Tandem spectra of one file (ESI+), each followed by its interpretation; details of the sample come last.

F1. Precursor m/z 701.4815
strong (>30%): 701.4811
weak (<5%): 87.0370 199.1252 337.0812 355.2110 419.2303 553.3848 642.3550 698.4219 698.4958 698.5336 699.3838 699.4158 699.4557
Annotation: Best ion formula, uncertain: C36H70NaO11+. This scan alone may not settle the call. Observed at 5.5 min.

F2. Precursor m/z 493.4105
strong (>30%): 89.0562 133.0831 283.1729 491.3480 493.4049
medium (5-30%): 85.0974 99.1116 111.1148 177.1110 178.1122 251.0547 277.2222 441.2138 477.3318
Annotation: Ion formula C27H57O7+; adduct and structure open. This scan alone may not settle the call. Some main peaks are unassigned, so the spectrum may be mixed. Observed at 5.5 min.

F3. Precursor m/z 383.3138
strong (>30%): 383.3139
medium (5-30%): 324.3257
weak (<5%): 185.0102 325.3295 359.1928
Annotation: Best ion formula, uncertain: C21H44NaO4+. Another ion of the same compound would help confirm this. Observed at 5.5 min.

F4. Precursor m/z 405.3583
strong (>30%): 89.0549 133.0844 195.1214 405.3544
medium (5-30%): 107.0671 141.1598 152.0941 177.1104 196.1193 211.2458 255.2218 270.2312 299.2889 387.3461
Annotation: Likely formula C23H48O5 ([M+H]+, ion C23H49O5+). Likely class: Organooxygen compounds. This scan alone may not settle the call. Confidence 0.89. Observed at 5.5 min.
Fragment ions: m/z 195.1214 C8H19O5+; m/z 387.3461 C23H47O4+ loss of H2O; m/z 405.3544 C23H49O5+ precursor
Candidates for C23H48O5 [M+H]+, with the chance of each: 2-[2-[2-(2-pentadecoxyethoxy)ethoxy]ethoxy]ethanol, CCCCCCCCCCCCCCCOCCOCCOCCOCCO: 0.30; none of these: 0.70

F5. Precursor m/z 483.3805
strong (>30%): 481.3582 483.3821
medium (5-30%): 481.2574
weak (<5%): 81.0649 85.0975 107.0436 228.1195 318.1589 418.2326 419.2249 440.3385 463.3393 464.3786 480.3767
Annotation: Best ion formula, uncertain: C30H52NaO3+. This scan alone may not settle the call. Observed at 5.6 min.

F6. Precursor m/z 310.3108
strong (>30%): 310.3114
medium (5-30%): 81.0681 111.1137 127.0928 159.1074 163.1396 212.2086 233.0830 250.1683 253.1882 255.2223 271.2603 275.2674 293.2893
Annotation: Best ion formula, uncertain: C20H40NO+. This scan alone may not settle the call. Observed at 5.6 min.

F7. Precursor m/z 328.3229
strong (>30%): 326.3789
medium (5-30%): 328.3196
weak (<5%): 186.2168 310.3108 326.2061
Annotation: Best ion formula, uncertain: C20H42NO2+. Some main peaks are unassigned, so the spectrum may be mixed. Observed at 5.6 min.

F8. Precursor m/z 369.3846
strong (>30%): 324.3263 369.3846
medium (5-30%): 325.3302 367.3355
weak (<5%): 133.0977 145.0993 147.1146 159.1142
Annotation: [M+H]+ of C23H48N2O; probably Stearamidopropyl dimethylamine, CCCCCCCCCCCCCCCCCC(=O)NCCCN(C)C or a near isomer. Confidence 0.78. Observed at 5.7 min.
Fragment ions: m/z 324.3263 C21H42NO+ loss of C2H7N; m/z 369.3846 C23H49N2O+ precursor
Candidates for C23H48N2O [M+H]+, with the chance of each: Stearamidopropyl dimethylamine, CCCCCCCCCCCCCCCCCC(=O)NCCCN(C)C: 0.78; N-[3-(dimethylamino)propyl]-16-methylheptadecanamide, CC(C)CCCCCCCCCCCCCCC(=O)NCCCN(C)C: 0.04; none of these: 0.18

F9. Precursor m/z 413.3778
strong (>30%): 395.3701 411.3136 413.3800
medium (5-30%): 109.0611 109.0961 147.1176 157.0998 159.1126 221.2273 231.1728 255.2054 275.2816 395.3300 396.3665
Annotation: Best ion formula, uncertain: C29H49O+. Observed at 5.7 min.

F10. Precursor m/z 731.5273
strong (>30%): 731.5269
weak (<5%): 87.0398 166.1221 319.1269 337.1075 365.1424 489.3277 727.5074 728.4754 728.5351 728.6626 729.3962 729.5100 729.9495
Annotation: Best ion formula, uncertain: C38H76NaO11+. Another ion of the same compound would help confirm this. Observed at 5.7 min.

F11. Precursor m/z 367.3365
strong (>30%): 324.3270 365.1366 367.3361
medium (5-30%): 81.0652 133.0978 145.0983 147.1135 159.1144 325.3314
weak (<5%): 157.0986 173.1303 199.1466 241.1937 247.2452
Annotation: Best ion formula, uncertain: C27H43+. This scan alone may not settle the call. Some main peaks are unassigned, so the spectrum may be mixed. Observed at 5.7 min.

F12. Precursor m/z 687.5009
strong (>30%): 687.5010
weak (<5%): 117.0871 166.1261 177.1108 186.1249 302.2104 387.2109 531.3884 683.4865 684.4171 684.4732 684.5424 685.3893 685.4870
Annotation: Best ion formula, uncertain: C36H72NaO10+. Another ion of the same compound would help confirm this. Observed at 5.7 min.

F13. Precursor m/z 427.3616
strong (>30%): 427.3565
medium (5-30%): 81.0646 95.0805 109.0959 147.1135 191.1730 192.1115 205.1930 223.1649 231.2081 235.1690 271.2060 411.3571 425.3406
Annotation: Best ion formula, uncertain: C29H47O2+. This scan alone may not settle the call. Observed at 5.7 min.

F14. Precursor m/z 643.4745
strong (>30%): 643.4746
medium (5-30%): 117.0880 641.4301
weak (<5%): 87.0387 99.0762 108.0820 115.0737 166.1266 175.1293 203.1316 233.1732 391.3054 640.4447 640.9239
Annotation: Best ion formula, uncertain: C36H67O9+. This scan alone may not settle the call. Observed at 5.7 min.

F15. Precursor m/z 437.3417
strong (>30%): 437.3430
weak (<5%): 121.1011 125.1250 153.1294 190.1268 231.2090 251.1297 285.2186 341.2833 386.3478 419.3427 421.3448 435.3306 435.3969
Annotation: Best ion formula, uncertain: C30H45O2+. This scan alone may not settle the call. Observed at 5.7 min.

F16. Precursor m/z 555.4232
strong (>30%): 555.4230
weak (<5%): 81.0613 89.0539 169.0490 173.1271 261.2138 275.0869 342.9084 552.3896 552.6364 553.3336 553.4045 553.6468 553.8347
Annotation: Best ion formula, uncertain: C30H60NaO7+. Another ion of the same compound would help confirm this. Observed at 5.7 min.

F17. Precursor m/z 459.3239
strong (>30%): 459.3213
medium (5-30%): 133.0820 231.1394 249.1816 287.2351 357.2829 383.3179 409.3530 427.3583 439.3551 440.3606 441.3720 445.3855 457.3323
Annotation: Best ion formula, uncertain: C30H44NaO2+. Another ion of the same compound would help confirm this. Observed at 5.8 min.

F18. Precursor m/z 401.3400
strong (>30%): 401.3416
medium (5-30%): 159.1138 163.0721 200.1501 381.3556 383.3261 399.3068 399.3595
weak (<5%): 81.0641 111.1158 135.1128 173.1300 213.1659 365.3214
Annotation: Best ion formula, uncertain: C27H45O2+. Observed at 5.8 min.

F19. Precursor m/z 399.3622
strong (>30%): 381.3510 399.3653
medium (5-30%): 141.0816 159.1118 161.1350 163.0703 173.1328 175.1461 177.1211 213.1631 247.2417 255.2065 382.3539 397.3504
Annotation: Neutral losses: H2O to 381.3510. Observed at 5.8 min.

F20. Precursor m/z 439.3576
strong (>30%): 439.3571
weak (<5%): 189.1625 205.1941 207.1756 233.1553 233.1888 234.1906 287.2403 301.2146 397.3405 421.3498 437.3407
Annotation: Best ion formula, uncertain: C30H47O2+. Observed at 5.9 min.

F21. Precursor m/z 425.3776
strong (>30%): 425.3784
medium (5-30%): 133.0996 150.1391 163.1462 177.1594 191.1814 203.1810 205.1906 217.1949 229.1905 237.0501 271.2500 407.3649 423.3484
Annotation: Ion formula C30H49O+; adduct and structure open. Observed at 5.9 min.

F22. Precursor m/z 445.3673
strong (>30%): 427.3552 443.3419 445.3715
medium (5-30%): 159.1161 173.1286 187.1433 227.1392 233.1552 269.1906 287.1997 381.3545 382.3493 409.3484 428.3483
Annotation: Ranked ion formulas (unconfirmed): C24H49N2O5+, score 0.11. Neutral losses: H2O to 427.3552. Observed at 5.9 min.

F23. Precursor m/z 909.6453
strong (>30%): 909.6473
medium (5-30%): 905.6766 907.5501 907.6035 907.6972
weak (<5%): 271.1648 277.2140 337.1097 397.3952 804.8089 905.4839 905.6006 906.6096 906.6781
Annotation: Best ion formula, uncertain: C46H94NaO15+. Another ion of the same compound would help confirm this. Observed at 6.0 min.

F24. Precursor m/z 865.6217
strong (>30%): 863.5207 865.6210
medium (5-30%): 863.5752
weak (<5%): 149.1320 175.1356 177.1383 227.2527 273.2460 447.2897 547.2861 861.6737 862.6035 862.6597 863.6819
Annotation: Best ion formula, uncertain: C44H90NaO14+. Another ion of the same compound would help confirm this. Observed at 6.0 min.

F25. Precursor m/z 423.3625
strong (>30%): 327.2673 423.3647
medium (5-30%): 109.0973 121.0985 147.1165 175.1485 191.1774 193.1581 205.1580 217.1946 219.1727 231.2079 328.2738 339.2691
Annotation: Likely formula C30H46O ([M+H]+, ion C30H47O+). Confidence 0.84. Observed at 6.0 min.
Fragment ions: m/z 147.1165 C11H15+; m/z 175.1485 C13H19+; m/z 191.1774 C14H23+; m/z 193.1581 C13H21O+; m/z 205.1580 C14H21O+; m/z 217.1946 C16H25+; m/z 219.1727 C15H23O+; m/z 231.2079 C17H27+; m/z 327.2673 C23H35O+ loss of C7H12; m/z 339.2691 C24H35O+ loss of C6H12; m/z 423.3647 C30H47O+ precursor

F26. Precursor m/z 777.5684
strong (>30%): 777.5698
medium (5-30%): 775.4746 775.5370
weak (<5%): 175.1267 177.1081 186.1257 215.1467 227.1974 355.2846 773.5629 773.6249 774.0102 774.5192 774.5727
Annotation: Best ion formula, uncertain: C40H82NaO12+. Another ion of the same compound would help confirm this. Observed at 6.0 min.

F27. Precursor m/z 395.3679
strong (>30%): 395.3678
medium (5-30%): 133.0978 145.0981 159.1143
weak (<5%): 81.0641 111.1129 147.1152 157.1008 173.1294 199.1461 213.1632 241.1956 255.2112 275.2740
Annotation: Best ion formula, uncertain: C29H47+. This scan alone may not settle the call. Observed at 6.0 min.

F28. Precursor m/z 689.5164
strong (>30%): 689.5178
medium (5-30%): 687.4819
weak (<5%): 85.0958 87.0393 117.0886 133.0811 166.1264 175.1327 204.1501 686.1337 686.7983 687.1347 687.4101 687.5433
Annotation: Best ion formula, uncertain: C36H74NaO10+. Another ion of the same compound would help confirm this. Observed at 6.0 min.

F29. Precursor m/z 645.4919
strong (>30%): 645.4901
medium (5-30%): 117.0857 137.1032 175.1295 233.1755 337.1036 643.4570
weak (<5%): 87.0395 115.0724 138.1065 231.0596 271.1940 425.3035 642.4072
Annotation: Ion formula C34H70NaO9+; adduct and structure open. Another ion of the same compound would help confirm this. Observed at 6.1 min.

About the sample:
Species: Homo sapiens
Instrument: maXis
Clinical group: healthy
Material: skin
Project: DrugMetabolism
Tags: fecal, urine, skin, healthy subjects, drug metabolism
